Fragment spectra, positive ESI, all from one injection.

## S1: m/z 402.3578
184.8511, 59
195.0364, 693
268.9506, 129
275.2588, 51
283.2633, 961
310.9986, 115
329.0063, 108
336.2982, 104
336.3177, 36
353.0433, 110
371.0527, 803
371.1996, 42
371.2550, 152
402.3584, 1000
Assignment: Best ion formula, uncertain: C23H48NO4+. A better scan would help confirm this. Much of the strong signal is not assigned to this ion. Retention 2.0 min.

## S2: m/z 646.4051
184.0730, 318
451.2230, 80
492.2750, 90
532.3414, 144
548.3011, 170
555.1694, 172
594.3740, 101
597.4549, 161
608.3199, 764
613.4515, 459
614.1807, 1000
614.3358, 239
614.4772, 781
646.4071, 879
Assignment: Best ion formula, uncertain: C33H61NO9P+. A better scan would help confirm this. Much of the strong signal is not assigned to this ion. Retention 2.0 min.

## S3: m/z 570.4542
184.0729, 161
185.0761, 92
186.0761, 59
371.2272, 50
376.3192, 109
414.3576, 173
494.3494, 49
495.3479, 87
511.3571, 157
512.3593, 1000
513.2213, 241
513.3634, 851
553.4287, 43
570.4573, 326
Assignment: Best ion formula, uncertain: C29H64NO9+. A better scan would help confirm this. Much of the strong signal is not assigned to this ion. Retention 1.9 min.

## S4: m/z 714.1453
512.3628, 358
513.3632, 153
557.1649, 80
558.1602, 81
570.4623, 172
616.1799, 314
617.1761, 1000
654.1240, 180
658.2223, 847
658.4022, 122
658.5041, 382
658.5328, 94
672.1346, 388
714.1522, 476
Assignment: Losses from the precursor: C2H2O to 672.1346, C2H4O2 to 654.1240. Retention 2.0 min.

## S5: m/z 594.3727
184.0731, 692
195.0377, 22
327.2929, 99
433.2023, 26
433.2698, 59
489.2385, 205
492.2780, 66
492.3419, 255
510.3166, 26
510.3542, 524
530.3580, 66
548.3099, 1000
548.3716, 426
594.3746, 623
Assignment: Tentatively the lipid PC 21:1;O (C29H56NO9P, [M+H]+). Retention 2.0 min.
Peaks:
  184.0731: C5H15NO4P+
  433.2698: C22H42O6P+
  510.3542: C25H53NO7P+ (loss of C4H4O2)
  548.3099: C27H49O9P+•
  548.3716: C28H55NO7P+ (loss of CH2O2)
  594.3746: precursor

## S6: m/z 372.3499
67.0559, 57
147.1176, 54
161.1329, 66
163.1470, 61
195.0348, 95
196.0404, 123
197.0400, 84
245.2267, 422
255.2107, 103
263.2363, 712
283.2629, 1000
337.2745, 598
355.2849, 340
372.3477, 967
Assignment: Low-mass fragments fit 161.1329 C12H17+, 147.1176 C11H15+. Retention 2.1 min.

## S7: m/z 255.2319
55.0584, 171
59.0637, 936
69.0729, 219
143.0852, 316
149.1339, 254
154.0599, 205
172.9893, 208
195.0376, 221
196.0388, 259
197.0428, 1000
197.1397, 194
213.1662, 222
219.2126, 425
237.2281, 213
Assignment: Losses from the precursor: 2 H2O to 219.2126. Retention 2.1 min.

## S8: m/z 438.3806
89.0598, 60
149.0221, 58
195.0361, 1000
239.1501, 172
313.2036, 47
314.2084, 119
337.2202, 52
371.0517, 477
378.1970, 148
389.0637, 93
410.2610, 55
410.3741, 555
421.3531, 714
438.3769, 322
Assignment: Best ion formula, uncertain: C23H52NO6+. A better scan would help confirm this. Much of the strong signal is not assigned to this ion. Retention 2.2 min.

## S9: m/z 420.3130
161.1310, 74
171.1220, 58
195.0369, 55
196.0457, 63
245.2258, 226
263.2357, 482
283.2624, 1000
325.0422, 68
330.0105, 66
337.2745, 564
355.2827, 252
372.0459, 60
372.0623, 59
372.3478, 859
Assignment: Tentative formulas, best first: C22H46NO4S+ (score 0.45, explains 42%). Retention 2.2 min.

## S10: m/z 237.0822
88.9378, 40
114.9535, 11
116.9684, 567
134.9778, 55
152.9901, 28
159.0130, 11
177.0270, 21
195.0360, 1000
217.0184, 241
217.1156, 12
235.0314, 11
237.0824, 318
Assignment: Likely calcium adduct ion: CaC8H21O3S+. Retention 2.2 min.

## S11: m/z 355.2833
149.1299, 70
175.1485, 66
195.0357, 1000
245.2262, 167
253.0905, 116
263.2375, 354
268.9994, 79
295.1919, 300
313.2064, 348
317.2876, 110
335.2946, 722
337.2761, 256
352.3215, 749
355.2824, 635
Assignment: Best ion formula, uncertain: C21H39O4+. Much of the strong signal is not assigned to this ion. Retention 2.2 min.

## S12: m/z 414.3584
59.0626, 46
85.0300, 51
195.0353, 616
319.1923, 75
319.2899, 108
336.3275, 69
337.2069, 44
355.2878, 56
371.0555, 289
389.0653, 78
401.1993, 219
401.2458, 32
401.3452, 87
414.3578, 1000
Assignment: Best ion formula, uncertain: C24H48NO4+. A better scan would help confirm this. Much of the strong signal is not assigned to this ion. Retention 1.9 min.

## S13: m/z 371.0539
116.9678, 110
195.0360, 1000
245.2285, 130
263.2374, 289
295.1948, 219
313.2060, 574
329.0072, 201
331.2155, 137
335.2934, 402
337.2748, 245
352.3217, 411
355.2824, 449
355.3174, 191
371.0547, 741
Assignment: Losses from the precursor: C3H6 to 329.0072. Retention 2.2 min.

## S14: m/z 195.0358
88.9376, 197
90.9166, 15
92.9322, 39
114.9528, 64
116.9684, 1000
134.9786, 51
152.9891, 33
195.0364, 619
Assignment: Reads as inorganic or metal-containing ion. Retention 2.2 min.

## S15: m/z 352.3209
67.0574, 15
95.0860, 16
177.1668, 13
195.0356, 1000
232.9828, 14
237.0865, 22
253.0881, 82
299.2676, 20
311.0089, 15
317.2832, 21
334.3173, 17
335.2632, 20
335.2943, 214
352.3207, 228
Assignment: The ion is C22H42NO2+. A better scan would help confirm this. Much of the strong signal is not assigned to this ion. Retention 2.2 min.

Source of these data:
Source: Rattus norvegicus
Preparation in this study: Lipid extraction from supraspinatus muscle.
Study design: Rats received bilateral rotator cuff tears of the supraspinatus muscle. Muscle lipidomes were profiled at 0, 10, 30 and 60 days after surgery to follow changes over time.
This injection: material: supraspinatus muscle; time: 60 days after surgery; setting: right shoulder; health: rotator cuff tear
Dataset: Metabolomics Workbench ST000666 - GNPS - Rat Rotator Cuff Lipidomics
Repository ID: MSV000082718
